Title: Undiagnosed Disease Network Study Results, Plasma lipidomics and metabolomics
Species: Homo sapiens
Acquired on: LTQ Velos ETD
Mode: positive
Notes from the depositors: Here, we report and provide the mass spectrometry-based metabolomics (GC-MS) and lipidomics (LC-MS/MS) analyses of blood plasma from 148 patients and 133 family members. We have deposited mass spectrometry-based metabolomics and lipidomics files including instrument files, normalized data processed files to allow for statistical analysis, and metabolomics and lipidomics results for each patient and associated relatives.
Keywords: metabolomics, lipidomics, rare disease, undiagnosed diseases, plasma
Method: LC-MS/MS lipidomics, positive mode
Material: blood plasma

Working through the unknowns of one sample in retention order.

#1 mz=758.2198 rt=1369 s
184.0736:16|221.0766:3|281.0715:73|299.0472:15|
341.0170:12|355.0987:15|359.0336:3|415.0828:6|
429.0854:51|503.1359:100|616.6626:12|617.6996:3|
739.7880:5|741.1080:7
Reads as siloxane background ion. This scan alone may not settle the call. Estimated probability 0.93.

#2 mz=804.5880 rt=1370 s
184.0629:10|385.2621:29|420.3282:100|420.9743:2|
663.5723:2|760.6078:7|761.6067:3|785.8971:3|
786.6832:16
Ion formula C47H83NO7P+; adduct and structure open. This scan alone may not settle the call.

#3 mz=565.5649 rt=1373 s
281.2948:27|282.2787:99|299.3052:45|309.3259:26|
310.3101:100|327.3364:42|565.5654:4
[M+H]+ of C36H72N2O2; probably N-[2-(hexadecanoylamino)ethyl]octadecanamide, CCCCCCCCCCCCCCCCCC(=O)NCCNC(=O)CCCCCCCCCCCCCCC or a near isomer. Estimated probability 0.73.
Peaks:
- 281.2948 = C18H37N2+
- 282.2787 = C18H36NO+
- 299.3052 = C18H39N2O+
- 309.3259 = C20H41N2+
- 310.3101 = C20H40NO+
- 327.3364 = C20H43N2O+
- 565.5654 = C36H73N2O2+ precursor
Candidates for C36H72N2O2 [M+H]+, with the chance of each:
- N-[2-(hexadecanoylamino)ethyl]octadecanamide, CCCCCCCCCCCCCCCCCC(=O)NCCNC(=O)CCCCCCCCCCCCCCC: 0.73
- something else: 0.27

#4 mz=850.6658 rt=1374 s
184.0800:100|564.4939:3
Tentative composition C50H93NO7P+. This scan alone may not settle the call.

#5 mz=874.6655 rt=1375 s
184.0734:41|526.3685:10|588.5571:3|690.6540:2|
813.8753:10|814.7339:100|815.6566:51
Tentative composition C52H93NO7P+.

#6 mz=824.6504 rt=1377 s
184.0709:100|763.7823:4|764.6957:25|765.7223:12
Tentative composition C48H91NO7P+.

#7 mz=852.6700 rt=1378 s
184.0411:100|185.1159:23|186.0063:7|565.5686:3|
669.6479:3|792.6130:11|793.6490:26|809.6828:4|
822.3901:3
Tentative composition C50H93NO7P+. What was isolated is the M+2 isotope of that ion.

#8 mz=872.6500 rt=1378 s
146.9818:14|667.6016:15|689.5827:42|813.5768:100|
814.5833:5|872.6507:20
Likely formula C50H92NO7P ([M+Na]+, ion C50H92NNaO7P+). Estimated probability 0.97.
Peaks:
- 146.9818 = C2H5NaO4P+
- 813.5768 = C47H83NaO7P+
- 872.6507 = C50H92NNaO7P+ precursor

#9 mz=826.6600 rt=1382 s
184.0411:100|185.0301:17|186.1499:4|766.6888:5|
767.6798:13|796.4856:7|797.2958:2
Tentative composition C48H91NO7P+. What was isolated is the M+2 isotope of that ion.

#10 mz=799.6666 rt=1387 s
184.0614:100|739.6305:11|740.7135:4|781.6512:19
Likely formula C46H91N2O6P ([M+H]+, ion C46H92N2O6P+). This scan alone may not settle the call. Estimated probability 0.93.

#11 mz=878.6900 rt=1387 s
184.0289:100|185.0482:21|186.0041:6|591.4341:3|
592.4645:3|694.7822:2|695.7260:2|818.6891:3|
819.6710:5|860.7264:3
Tentative composition C52H95NO7P+. What was isolated is the M+2 isotope of that ion. Estimated probability 0.56.

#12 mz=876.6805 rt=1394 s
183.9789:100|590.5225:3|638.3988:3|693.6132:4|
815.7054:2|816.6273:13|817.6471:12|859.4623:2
A weak lead: PC O-44:6, C52H94NO7P, [M+H]+. This scan alone may not settle the call. Estimated probability 0.67.
Peaks:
- 816.6273 = C49H87NO6P+
- 817.6471 = C50H90O6P+

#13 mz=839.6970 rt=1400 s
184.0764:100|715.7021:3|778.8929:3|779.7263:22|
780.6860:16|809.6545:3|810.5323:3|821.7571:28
Probably SM 44:3;O2, C49H95N2O6P, as [M+H]+. This scan alone may not settle the call. Estimated probability 0.74.
Peaks:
- 184.0764 = C12H10NO+

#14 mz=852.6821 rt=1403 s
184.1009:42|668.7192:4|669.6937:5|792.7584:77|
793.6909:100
Tentative composition C50H95NO7P+. This scan alone may not settle the call.

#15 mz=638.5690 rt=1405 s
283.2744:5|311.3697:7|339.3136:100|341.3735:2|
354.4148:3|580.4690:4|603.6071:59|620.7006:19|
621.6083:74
Ion formula C39H76NO5+; adduct and structure open. This scan alone may not settle the call. Much of the strong signal is not assigned to this ion.
